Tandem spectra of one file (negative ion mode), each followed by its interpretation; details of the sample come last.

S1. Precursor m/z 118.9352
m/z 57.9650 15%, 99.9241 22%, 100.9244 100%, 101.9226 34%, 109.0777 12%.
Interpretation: Reads as inorganic or metal-containing ion. A better scan would help confirm this. The spectrum may be mixed. tR 21.2 min. Collision energy 21.5.

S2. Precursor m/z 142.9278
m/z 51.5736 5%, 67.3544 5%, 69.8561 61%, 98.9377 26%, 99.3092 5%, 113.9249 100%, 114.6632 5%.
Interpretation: Reads as inorganic or metal-containing ion. A better scan would help confirm this. tR 21.2 min. Collision energy 21.5.

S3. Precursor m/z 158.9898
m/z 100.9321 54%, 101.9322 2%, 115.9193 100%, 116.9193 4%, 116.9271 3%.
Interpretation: Reads as inorganic or metal-containing ion. The spectrum may be mixed. tR 21.2 min. Collision energy 21.5.

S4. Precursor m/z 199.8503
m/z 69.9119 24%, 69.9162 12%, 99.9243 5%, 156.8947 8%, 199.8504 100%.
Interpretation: Reads as inorganic or metal-containing ion. A better scan would help confirm this. tR 21.2 min. Collision energy 21.5.

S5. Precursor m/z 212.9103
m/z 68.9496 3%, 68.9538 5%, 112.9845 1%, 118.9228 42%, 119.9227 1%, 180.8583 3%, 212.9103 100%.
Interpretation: Reads as inorganic or metal-containing ion. tR 21.2 min. Collision energy 21.5.

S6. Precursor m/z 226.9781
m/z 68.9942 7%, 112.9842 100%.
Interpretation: Reads as inorganic or metal-containing ion. A better scan would help confirm this. tR 21.2 min. Collision energy 21.5.

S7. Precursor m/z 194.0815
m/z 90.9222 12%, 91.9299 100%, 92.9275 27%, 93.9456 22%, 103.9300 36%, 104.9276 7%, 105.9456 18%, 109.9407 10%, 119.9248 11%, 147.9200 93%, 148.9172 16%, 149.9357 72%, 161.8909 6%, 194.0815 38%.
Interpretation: Reads as inorganic or metal-containing ion. The spectrum may be mixed. tR 21.2 min. Collision energy 21.5.

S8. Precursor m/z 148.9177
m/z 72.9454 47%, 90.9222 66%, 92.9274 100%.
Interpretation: Reads as inorganic or metal-containing ion. A better scan would help confirm this. tR 21.2 min. Collision energy 21.5.

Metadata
Sample origin: Solanum lycopersicum
Instrument: Thermo Q Exactive Plus Orbitrap
Preparation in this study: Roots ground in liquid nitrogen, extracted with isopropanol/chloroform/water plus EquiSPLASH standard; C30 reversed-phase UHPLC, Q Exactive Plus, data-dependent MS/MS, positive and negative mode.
Material: roots
Extract: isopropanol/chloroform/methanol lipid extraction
Strain: Moneymaker
Treatment: control (no waterlogging)
Method: C30 reversed phase, negative mode
Data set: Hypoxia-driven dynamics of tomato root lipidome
